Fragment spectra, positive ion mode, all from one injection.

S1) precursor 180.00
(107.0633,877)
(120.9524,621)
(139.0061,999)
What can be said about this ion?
Likely inorganic or metal-containing ion. This scan alone may not settle the call. Confidence 0.78. Observed at 7.0 min.

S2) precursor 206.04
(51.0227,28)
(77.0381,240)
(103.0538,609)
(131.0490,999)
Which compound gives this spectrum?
Likely inorganic or metal-containing ion. This scan alone may not settle the call. Confidence 0.78. The spectrum may be mixed. Observed at 7.0 min.

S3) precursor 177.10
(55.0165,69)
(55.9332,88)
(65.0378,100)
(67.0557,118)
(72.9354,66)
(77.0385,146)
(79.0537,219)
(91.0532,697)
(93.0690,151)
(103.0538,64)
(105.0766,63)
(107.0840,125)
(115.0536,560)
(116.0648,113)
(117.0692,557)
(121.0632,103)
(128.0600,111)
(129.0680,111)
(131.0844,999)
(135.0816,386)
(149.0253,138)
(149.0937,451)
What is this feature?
Likely inorganic or metal-containing ion. This scan alone may not settle the call. Confidence 0.78. Observed at 7.1 min.

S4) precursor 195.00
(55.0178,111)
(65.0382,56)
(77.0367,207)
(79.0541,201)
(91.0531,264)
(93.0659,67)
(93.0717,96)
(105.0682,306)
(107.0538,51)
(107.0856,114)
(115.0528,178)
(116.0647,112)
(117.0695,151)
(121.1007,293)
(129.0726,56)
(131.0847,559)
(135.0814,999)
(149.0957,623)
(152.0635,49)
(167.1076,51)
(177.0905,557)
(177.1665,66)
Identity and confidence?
No annotation. Observed at 7.1 min.

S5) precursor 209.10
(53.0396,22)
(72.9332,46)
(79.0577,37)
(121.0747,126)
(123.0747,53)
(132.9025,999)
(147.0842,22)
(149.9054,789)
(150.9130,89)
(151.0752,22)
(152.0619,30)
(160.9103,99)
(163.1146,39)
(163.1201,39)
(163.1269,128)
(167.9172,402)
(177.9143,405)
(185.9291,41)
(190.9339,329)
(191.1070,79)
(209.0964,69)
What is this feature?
Likely inorganic or metal-containing ion. Confidence 0.80. Observed at 7.1 min.

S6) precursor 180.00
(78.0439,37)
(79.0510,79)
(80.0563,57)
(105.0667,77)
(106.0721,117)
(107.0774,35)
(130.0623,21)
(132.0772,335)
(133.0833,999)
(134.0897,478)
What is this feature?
Likely inorganic or metal-containing ion. This scan alone may not settle the call. Confidence 0.78. Observed at 7.2 min.

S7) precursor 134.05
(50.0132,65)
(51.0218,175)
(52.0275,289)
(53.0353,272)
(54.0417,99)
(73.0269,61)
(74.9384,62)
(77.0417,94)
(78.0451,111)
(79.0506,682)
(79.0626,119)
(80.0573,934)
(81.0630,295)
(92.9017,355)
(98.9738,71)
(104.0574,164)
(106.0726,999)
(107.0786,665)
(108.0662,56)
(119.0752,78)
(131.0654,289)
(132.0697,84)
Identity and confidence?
Likely inorganic or metal-containing ion. This scan alone may not settle the call. Confidence 0.78. Observed at 7.2 min.

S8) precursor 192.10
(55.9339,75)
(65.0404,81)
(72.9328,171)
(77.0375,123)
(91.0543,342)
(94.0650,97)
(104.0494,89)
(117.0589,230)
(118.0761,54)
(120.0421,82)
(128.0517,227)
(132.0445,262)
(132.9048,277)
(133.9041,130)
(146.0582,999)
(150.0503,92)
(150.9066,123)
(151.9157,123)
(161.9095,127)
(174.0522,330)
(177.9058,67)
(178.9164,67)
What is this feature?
Likely inorganic or metal-containing ion. This scan alone may not settle the call. Confidence 0.78. Observed at 7.2 min.

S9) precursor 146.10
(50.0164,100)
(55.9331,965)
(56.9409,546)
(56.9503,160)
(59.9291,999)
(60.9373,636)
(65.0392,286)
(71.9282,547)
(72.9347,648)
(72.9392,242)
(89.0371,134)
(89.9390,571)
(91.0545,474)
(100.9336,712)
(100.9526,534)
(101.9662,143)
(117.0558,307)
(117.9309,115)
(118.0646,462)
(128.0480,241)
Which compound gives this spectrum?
Likely inorganic or metal-containing ion. This scan alone may not settle the call. Confidence 0.78. Observed at 7.2 min.

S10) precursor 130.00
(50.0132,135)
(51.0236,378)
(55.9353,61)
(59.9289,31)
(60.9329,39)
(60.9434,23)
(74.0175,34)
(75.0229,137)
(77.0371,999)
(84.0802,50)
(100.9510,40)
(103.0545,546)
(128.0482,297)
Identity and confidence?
Likely inorganic or metal-containing ion. This scan alone may not settle the call. Confidence 0.78. Observed at 7.2 min.

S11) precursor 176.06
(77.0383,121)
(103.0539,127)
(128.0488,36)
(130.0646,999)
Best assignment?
Likely inorganic or metal-containing ion. This scan alone may not settle the call. Confidence 0.78. Observed at 7.2 min.

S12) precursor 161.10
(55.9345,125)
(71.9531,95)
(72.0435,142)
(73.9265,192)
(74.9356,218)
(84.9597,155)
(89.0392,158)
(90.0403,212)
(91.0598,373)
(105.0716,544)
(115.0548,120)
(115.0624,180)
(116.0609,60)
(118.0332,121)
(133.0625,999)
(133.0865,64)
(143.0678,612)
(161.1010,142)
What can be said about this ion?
Likely inorganic or metal-containing ion. This scan alone may not settle the call. Confidence 0.78. Observed at 7.2 min.

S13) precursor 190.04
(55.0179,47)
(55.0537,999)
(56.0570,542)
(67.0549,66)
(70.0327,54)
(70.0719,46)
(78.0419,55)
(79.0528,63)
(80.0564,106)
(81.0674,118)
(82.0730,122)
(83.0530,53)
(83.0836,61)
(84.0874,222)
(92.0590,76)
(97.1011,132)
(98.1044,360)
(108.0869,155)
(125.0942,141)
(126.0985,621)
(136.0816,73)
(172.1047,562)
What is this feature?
Likely inorganic or metal-containing ion. This scan alone may not settle the call. Confidence 0.78. Observed at 7.3 min.

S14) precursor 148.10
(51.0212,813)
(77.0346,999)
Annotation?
Likely inorganic or metal-containing ion. This scan alone may not settle the call. Confidence 0.78. Observed at 7.3 min.

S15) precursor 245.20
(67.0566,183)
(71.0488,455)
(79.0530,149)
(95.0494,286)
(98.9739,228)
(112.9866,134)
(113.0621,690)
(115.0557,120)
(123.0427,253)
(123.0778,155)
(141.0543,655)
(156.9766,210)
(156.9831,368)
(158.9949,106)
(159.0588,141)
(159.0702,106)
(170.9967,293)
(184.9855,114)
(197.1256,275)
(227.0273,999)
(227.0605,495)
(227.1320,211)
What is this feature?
Likely inorganic or metal-containing ion. This scan alone may not settle the call. Confidence 0.78. Observed at 7.3 min.

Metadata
Organism: Mus musculus
Mass spectrometer: ABI Sciex 5600 TripleTOF
Study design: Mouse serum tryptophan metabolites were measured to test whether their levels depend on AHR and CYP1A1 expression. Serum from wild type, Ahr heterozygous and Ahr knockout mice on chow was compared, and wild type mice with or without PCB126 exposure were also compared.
Sample: treatment: none (chow diet); material: serum; genotype: wild type; chromatography: Reversed phase; ACQUITY UPLC BEH C18 (100 x 2.1mm,1.7um)
Project: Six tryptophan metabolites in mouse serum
